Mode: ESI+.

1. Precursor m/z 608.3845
- 89.0598, 7% <C4H9O2+ from *CCOCCO>
- 133.0861, 21% <C6H13O3+ from *CCOCCOCCO>
- 177.1110, 9% <C8H17O4+ from *CCOCCOCCOCCO>
- 267.1566, 100% <C15H23O4+>
- 268.1609, 8%
- 337.1017, 7% <C9H21O13+>
- 365.1354, 18%
- 591.3619, 10% <C26H55O14+ (NH3 lost)>
- 592.3674, 4%
What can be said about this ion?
Likely HO-PEG13-OH, OCCOCCOCCOCCOCCOCCOCCOCCOCCOCCOCCOCCOCCO (C26H54O14, [M+NH4]+). Likely class: Organooxygen compounds. RT 3.4 min.
Possible structures for C26H54O14 [M+NH4]+ (probability): 0.70 HO-PEG13-OH, OCCOCCOCCOCCOCCOCCOCCOCCOCCOCCOCCOCCOCCO; 0.30 none of these

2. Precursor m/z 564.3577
- 89.0605, 51% <C4H9O2+ from *CCOCCO>
- 90.0647, 5%
- 133.0867, 100% <C6H13O3+ from *CCOCCOCCO>
- 134.0905, 5%
- 149.0581, 5% <C9H9O2+>
- 177.1115, 32% <C8H17O4+ from *CCOCCOCCOCCO>
- 221.1412, 7%
- 249.1122, 16% <C14H17O4+>
- 251.1258, 8% <C14H19O4+>
- 267.1563, 6%
- 291.0338, 5%
- 337.1049, 42%
- 338.1043, 9%
- 365.1332, 6% <C11H25O13+>
- 547.3414, 15%
Which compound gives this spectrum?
Likely dodecaethylene glycol, OCCOCCOCCOCCOCCOCCOCCOCCOCCOCCOCCOCCO (C24H50O13, [M+NH4]+). This scan alone may not settle the call. RT 3.3 min.
Possible structures for C24H50O13 [M+NH4]+ (probability): 0.76 dodecaethylene glycol, OCCOCCOCCOCCOCCOCCOCCOCCOCCOCCOCCOCCO; 0.08 COC(COCCOCCOCCOCCOCCOCCOCCOCCOCCOCCO)OC; 0.05 OCCOCCOCCOCCOCCOCCCCOCCOCCOCCOCCOCCOO; 0.11 none of these

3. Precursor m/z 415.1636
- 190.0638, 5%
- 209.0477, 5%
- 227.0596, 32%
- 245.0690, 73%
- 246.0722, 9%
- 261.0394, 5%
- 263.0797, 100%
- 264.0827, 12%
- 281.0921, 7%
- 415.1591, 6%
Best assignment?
Best ion formula, uncertain: C19H27O10+. Possibly formed in the source. RT 3.5 min.

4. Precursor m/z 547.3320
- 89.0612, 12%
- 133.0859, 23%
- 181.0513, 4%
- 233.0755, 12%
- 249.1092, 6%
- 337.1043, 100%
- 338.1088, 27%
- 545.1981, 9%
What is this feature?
Best ion formula, uncertain: C24H51O13+. This scan alone may not settle the call. Some main peaks are unassigned, so the spectrum may be mixed. RT 3.3 min.

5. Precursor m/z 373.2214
- 81.0717, 12% <C6H9+>
- 95.0855, 18% <C7H11+>
- 105.0348, 9% <C7H5O+>
- 107.0860, 16% <C8H11+>
- 109.0661, 13% <C7H9O+>
- 109.1023, 89% <C8H13+>
- 110.1087, 6%
- 119.0849, 10% <C9H11+>
- 120.0903, 5%
- 121.1016, 16% <C9H13+>
- 123.0831, 15%
- 123.1146, 9%
- 133.1000, 21% <C10H13+>
- 135.1163, 100% <C10H15+>
- 136.1236, 12%
- 137.0957, 36% <C9H13O+>
- 139.1108, 7% <C9H15O+>
- 147.0385, 8%
- 149.0616, 19% <C9H9O2+>
- 149.1352, 10%
- 151.1113, 15% <C10H15O+>
- 151.1486, 39% <C11H19+>
- 153.1278, 10% <C10H17O+>
- 175.1486, 61% <C13H19+>
- 176.1533, 8%
- 193.1584, 96% <C13H21O+>
- 194.1628, 10%
- 211.1697, 72% <C13H23O2+>
- 212.1716, 15%
- 245.0723, 11%
- 263.0799, 10%
Identity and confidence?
C19H33O7+; most likely C19H32O7 as [M+H]+. No structure assigned. Likely class: Fatty Acyls. RT 3.6 min.
Possible structures for C19H32O7 [M+H]+ (probability): 0.12 CC1=CC(=O)CC(C)(C)C1CCC(C)OC1OC(CO)C(O)C(O)C1O; 0.88 none of these

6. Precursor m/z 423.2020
- 133.0625, 9%
- 161.0606, 8% <C10H9O2+>
- 163.0765, 8% <C10H11O2+>
- 167.0703, 100% <C9H11O3+>
- 168.0695, 9%
- 169.0737, 10%
- 180.9874, 14%
- 193.0848, 10% <C11H13O3+>
- 207.1029, 6% <C12H15O3+>
- 217.0742, 7%
- 233.0724, 16%
- 235.1290, 7%
- 245.0703, 5%
- 263.0800, 9%
- 383.1663, 10% <C19H27O8+ (C3H4 lost)>
- 421.1865, 6%
What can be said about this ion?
Tentatively 5,5'-Dimethoxysecoisolariciresinol, COc1cc(CC(CO)C(CO)Cc2cc(OC)c(O)c(OC)c2)cc(OC)c1O (C22H30O8, [M+H]+). RT 3.5 min.
Possible structures for C22H30O8 [M+H]+ (probability): 0.51 5,5'-Dimethoxysecoisolariciresinol, COc1cc(CC(CO)C(CO)Cc2cc(OC)c(O)c(OC)c2)cc(OC)c1O; 0.03 COc1cc(CC(O)C(O)CC(O)CCc2cc(OC)c(O)c(OC)c2)ccc1O; 0.46 none of these

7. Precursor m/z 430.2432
- 99.0458, 5% <C5H7O2+>
- 115.0400, 13% <C5H7O3+ from *C(=O)CCC(=O)OC>
- 123.1173, 18% <C9H15+>
- 159.0648, 31% <C7H11O4+ from *CCOC(=O)CCC(=O)OC>
- 216.1223, 100% <C10H18NO4+>
- 217.1249, 9%
- 242.1388, 7% <C12H20NO4+>
- 430.2424, 15% <C21H36NO8+ (precursor)>
What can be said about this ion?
Likely COC(=O)CCC(=O)OCCN1C(C)(C)CC(OC(=O)CCC(=O)OC)CC1(C)C (C21H35NO8, [M+H]+). Likely class: Carboxylic acids and derivatives. RT 3.4 min.
Possible structures for C21H35NO8 [M+H]+ (probability): 0.78 COC(=O)CCC(=O)OCCN1C(C)(C)CC(OC(=O)CCC(=O)OC)CC1(C)C; 0.22 none of these

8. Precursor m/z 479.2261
- 107.0493, 100% <C7H7O+>
- 108.0553, 9%
- 121.0676, 6%
- 131.0480, 6% <C9H7O+>
- 133.0648, 29% <C9H9O+>
- 145.0624, 6%
- 147.0805, 24% <C10H11O+>
- 149.0591, 10% <C9H9O2+>
- 157.0645, 5% <C11H9O+>
- 161.0946, 6% <C11H13O+>
- 173.0574, 5%
- 187.1123, 29% <C13H15O+>
- 188.1165, 11%
- 281.1516, 21% <C19H21O2+>
- 282.1507, 6%
- 299.1693, 5% <C12H27O8+>
Annotation?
[M+H]+ of C25H34O9; a weak lead is OCC1OC(OC(CCc2ccc(O)cc2)CC(O)CCc2ccc(O)cc2)C(O)C(O)C1O or something close to it. RT 3.6 min.
Possible structures for C25H34O9 [M+H]+ (probability): 0.24 OCC1OC(OC(CCc2ccc(O)cc2)CC(O)CCc2ccc(O)cc2)C(O)C(O)C1O; 0.76 none of these

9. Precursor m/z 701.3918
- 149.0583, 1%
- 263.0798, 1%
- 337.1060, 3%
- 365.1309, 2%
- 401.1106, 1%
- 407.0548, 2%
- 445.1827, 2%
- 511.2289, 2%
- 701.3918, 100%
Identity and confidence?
Ion formula C30H62NaO16+; adduct and structure open. Another ion of the same compound would help confirm this. RT 3.5 min.

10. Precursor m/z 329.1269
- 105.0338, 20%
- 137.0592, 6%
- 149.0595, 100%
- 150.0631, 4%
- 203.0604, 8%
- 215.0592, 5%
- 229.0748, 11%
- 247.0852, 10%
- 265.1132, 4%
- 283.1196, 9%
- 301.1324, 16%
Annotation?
Neutral losses: CO to 301.1324. Formula candidates: C14H22N2O5P+ (score 0.09, explains 97%). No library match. RT 3.4 min.

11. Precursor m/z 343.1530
- 95.0509, 5% <C6H7O+>
- 105.0338, 83% <C7H5O+>
- 106.0355, 5%
- 123.0408, 5%
- 140.0464, 10%
- 149.0634, 6%
- 163.0752, 100% <C10H11O2+>
- 177.0060, 5%
- 181.0481, 69% <C9H9O4+>
- 182.0513, 11%
- 197.0116, 9%
- 215.0188, 8%
- 225.1137, 5% <C12H17O4+>
- 341.1983, 6%
What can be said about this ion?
[M+H]+ of C20H22O5; probably Di(propylene glycol) dibenzoate, CC(COCC(C)OC(=O)c1ccccc1)OC(=O)c1ccccc1 or a near isomer. This scan alone may not settle the call. RT 3.3 min.
Possible structures for C20H22O5 [M+H]+ (probability): 0.33 Di(propylene glycol) dibenzoate, CC(COCC(C)OC(=O)c1ccccc1)OC(=O)c1ccccc1; 0.13 3-(3-benzoyloxypropoxy)propyl benzoate, O=C(OCCCOCCCOC(=O)c1ccccc1)c1ccccc1; 0.13 2-(2-benzoyloxypropoxy)propyl benzoate, CC(COC(=O)c1ccccc1)OCC(C)OC(=O)c1ccccc1; 0.03 2-(1-benzoyloxypropan-2-yloxy)propyl benzoate, CC(COC(=O)c1ccccc1)OC(C)COC(=O)c1ccccc1; 0.38 none of these

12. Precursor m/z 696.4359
- 87.0442, 15% <C4H7O2+>
- 89.0609, 31% <C4H9O2+>
- 133.0863, 100% <C6H13O3+>
- 177.1125, 46% <C8H17O4+>
- 221.1397, 13% <C10H21O5+>
- 337.1042, 20%
- 395.1917, 17%
- 445.1898, 13%
- 549.1572, 71%
- 550.1589, 19%
- 679.4100, 32% <C30H63O16+ (NH3 lost)>
- 680.4294, 10%
- 696.4370, 17% <C30H66NO16+ (precursor)>
Which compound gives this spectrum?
Tentatively HO-PEG15-OH, OCCOCCOCCOCCOCCOCCOCCOCCOCCOCCOCCOCCOCCOCCOCCO (C30H62O16, [M+NH4]+). RT 3.6 min.
Possible structures for C30H62O16 [M+NH4]+ (probability): 0.53 HO-PEG15-OH, OCCOCCOCCOCCOCCOCCOCCOCCOCCOCCOCCOCCOCCOCCOCCO; 0.47 none of these

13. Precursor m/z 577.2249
- 261.1093, 7% <C13H18NaO4+>
- 262.1072, 3%
- 263.1255, 6%
- 265.1424, 10%
- 266.1473, 3%
- 267.1563, 64% <C13H24NaO4+>
- 268.1536, 4%
- 337.1028, 34% <C18H18NaO5+>
- 338.1085, 5%
- 365.0799, 3%
- 365.1367, 18% <C20H22NaO5+>
- 366.1443, 4%
- 577.2248, 100% <C27H38NaO12+ (precursor)>
Best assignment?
Best ion formula, uncertain: C27H38NaO12+. RT 3.5 min.
Possible structures for C27H38O12 [M+Na]+ (probability): 0.44 Ssioriside, COc1cc(CC(CO)C(COC2OCC(O)C(O)C2O)Cc2cc(OC)c(O)c(OC)c2)cc(OC)c1O; 0.56 none of these

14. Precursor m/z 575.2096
- 181.0488, 5%
- 249.1098, 11%
- 250.1174, 4%
- 261.1115, 7%
- 263.1239, 2% <C13H20NaO4+>
- 265.1406, 3% <C13H22NaO4+>
- 337.1053, 31% <C18H18NaO5+>
- 338.1102, 8%
- 357.1055, 2% <C12H21O12+>
- 365.1375, 21% <C20H22NaO5+>
- 366.1394, 5%
- 389.0912, 3% <C19H17O9+>
- 495.1520, 3%
- 572.0328, 3%
- 575.2100, 100% <C27H36NaO12+ (precursor)>
Which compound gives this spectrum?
[M+Na]+ of C27H36O12; probably Lyoniside, COc1cc(C2c3c(cc(OC)c(O)c3OC)CC(CO)C2COC2OCC(O)C(O)C2O)cc(OC)c1O or a near isomer. This scan alone may not settle the call. RT 3.3 min.
Possible structures for C27H36O12 [M+Na]+ (probability): 0.21 Lyoniside, COc1cc(C2c3c(cc(OC)c(O)c3OC)CC(CO)C2COC2OCC(O)C(O)C2O)cc(OC)c1O; 0.04 COc1cc(C2c3c(cc(OC)c(OC4OCC(O)C(O)C4O)c3OC)CC(CO)C2CO)cc(OC)c1O; 0.75 none of these

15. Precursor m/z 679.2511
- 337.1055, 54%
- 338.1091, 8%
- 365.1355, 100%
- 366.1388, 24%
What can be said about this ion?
Best ion formula, uncertain: C38H40NaO10+. Another ion of the same compound would help confirm this. RT 3.3 min.

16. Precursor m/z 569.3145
- 105.0352, 1% <C7H5O+>
- 181.0472, 1%
- 209.0871, 1%
- 219.0974, 1%
- 249.0715, 1%
- 249.1104, 11%
- 250.1116, 1%
- 267.1565, 2%
- 268.1601, 1%
- 285.0650, 1%
- 301.1301, 1% <C14H21O7+>
- 323.1398, 1%
- 337.1059, 1%
- 569.3131, 100% <C24H50NaO13+ (precursor)>
Identity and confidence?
Tentatively dodecaethylene glycol, OCCOCCOCCOCCOCCOCCOCCOCCOCCOCCOCCOCCO (C24H50O13, [M+Na]+). Another ion of the same compound would help confirm this. RT 3.3 min.

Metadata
Sample origin: Homo sapiens
Mass spectrometer: maXis
Preparation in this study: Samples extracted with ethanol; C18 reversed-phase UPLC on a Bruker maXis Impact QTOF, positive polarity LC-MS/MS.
Clinical group: healthy late preterm infant
Method: C18 RP-UPLC maXis Impact positive mode
Material: skin swab
Repository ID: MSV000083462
